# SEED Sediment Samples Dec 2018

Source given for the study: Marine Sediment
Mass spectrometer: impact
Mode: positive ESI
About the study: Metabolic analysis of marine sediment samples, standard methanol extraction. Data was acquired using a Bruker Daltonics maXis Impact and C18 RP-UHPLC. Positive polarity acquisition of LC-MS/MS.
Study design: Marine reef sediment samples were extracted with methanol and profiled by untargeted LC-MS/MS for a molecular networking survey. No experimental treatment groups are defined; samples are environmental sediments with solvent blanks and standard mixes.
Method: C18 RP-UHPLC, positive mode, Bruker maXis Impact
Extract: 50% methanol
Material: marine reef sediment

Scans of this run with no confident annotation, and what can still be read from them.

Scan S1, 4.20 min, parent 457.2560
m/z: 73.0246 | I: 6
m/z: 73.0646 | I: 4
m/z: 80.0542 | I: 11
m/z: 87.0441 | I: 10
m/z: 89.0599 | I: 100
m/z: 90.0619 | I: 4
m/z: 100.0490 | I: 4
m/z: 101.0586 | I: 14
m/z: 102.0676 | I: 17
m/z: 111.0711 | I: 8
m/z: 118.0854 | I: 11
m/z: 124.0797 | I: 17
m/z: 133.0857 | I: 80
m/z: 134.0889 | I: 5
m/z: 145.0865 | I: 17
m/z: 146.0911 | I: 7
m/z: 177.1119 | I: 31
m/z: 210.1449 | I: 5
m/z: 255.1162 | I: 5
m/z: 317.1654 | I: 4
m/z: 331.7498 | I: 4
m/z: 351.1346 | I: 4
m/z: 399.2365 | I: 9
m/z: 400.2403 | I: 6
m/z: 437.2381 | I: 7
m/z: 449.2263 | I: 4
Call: Fragments with one fitting formula: 133.0857 C6H13O3+, 89.0599 C4H9O2+, 87.0441 C4H7O2+. Possible markers: 133.0857 (polyethylene glycol unit), 89.0599 (polyethylene glycol unit).

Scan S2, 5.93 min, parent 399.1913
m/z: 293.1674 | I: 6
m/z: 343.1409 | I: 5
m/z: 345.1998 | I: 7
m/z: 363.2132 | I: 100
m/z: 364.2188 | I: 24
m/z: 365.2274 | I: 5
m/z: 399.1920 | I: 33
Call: Ion C19H33ClNaO5+, likely [M+Na]+ of C19H33ClO5; structure open. Confidence 0.81.
Possible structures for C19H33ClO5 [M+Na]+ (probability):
O=C(O)CCCCCCC1C(O)CC(O)C1C(O)=CCCCCCCl: 0.07
O=C(O)CCCCCCC1C(O)CC(O)C1C=CC(O)CCCCCl: 0.04
none of these: 0.89
Annotated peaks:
293.1674 = C18H26ClO+
363.2132 = C19H32NaO5+ loss of HCl
399.1920 = precursor

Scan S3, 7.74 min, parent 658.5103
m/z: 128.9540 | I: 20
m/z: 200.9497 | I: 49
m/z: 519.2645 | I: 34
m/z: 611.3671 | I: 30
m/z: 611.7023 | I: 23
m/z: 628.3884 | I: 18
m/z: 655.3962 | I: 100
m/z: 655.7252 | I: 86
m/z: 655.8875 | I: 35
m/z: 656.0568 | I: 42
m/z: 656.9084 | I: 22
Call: Ion formula C33H72NO11+; adduct and structure open. A better scan would help confirm this. Much of the strong signal is not assigned to this ion.

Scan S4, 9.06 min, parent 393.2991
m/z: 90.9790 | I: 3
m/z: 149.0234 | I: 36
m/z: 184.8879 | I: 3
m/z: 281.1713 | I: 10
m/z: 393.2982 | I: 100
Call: Ion formula probably C22H42NaO4+. A better scan would help confirm this.
